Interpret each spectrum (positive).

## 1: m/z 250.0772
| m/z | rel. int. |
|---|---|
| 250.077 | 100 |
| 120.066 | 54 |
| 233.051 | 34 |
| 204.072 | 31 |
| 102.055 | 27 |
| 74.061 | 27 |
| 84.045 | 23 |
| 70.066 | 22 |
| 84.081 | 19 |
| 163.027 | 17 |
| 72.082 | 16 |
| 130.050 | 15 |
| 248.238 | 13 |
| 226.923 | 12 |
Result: Mass differences fit NH3 to 233.051, CH2O2 to 204.072. RT 10.4 min.

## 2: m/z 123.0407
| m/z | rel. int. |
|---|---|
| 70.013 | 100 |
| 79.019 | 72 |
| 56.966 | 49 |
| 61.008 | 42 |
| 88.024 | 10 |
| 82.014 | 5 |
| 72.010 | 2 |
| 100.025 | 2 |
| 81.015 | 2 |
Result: Likely magnesium adduct ion: MgC4H7N2O+. (p = 0.75). RT 10.4 min.

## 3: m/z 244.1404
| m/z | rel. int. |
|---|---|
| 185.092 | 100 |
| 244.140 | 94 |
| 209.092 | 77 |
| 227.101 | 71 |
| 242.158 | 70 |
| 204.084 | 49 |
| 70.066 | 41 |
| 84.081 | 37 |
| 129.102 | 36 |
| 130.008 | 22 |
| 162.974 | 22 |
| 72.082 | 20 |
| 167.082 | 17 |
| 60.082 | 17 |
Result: Low-mass fragments fit 167.082 C8H11N2O2+, 129.102 C6H13N2O+. RT 10.4 min.

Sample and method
Organism or sample type: Streptomyces nojiriensis
Instrument: Q Exactive HF
Preparation in this study: Culture extract analysed by LC-MS/MS on a Q Exactive HF; HPLC with UV detection at 310 and 420 nm; molecular networking on GNPS.
Strain: JCM 3382
Genome: CP071139
Genotype: wild type
Material: culture extract
Project: LC-MS/MS analaysis of Streptomyces nojiriensis JCM 3382 for secondary metabolite screening
Tags: Streptomyces nojiriensis JCM 3382, antibiotics, nojirimycin, biosynthetic gene cluster, secondary metabolism, comparative genomics
Accession: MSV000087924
